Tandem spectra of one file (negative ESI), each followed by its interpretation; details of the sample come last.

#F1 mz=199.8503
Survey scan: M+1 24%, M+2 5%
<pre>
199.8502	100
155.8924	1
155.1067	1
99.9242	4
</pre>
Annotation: Reads as inorganic or metal-containing ion. This scan alone may not settle the call. Retention 159 s. Energy setting: 21.5.

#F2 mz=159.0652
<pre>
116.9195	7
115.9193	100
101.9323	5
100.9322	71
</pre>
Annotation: Reads as inorganic or metal-containing ion. The spectrum may be mixed. Retention 159 s. Energy setting: 21.5.

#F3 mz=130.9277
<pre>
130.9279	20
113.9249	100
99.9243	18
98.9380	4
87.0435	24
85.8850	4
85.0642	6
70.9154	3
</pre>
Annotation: Reads as inorganic or metal-containing ion. The spectrum may be mixed. Retention 159 s. Energy setting: 21.5.

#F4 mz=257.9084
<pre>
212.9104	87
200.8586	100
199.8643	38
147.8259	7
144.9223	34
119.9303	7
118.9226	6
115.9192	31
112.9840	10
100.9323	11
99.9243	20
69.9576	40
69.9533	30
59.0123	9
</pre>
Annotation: Reads as inorganic or metal-containing ion. Retention 159 s. Energy setting: 21.5.

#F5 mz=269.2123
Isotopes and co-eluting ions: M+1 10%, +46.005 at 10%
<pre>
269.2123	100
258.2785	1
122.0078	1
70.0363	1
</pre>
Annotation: Best ion formula, uncertain: C16H29O3-. This scan alone may not settle the call. Retention 159 s. Energy setting: 21.5.

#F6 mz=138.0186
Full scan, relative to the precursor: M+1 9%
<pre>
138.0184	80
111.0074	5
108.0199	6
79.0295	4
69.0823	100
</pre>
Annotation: Reads as inorganic or metal-containing ion. This scan alone may not settle the call. Retention 160 s. Energy setting: 21.5.

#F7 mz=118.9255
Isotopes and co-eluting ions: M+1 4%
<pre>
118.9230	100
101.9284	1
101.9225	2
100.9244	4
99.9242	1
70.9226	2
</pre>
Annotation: Reads as inorganic or metal-containing ion. Retention 160 s. Energy setting: 21.5.

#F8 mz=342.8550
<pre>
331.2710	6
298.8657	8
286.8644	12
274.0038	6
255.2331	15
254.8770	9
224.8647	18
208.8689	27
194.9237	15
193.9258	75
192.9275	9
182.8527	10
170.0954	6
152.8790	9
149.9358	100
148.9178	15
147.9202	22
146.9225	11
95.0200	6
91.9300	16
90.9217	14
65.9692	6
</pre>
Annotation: Reads as inorganic or metal-containing ion. Retention 160 s. Energy setting: 21.5.

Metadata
Organism or sample type: Solanum lycopersicum
Mass spectrometer: Thermo Q Exactive Plus Orbitrap
Treatment: hypoxia (48 h waterlogging)
Strain: Moneymaker
Extract: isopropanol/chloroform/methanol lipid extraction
Material: roots
Method: C30 reversed phase, negative mode
This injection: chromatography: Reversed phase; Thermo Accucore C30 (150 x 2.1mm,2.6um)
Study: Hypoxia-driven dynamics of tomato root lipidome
